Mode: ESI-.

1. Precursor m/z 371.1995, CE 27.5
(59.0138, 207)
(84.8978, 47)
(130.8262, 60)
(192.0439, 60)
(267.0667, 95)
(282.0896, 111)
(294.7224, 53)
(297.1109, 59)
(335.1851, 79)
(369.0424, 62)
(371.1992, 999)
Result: Best ion formula, uncertain: C20H32ClO4-.

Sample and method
Organism listed for the study: Oryza sativa
Instrument: Q Exactive
Data set: Reference metabolome of Oryza sativa, several tissues, redundant spectra removed
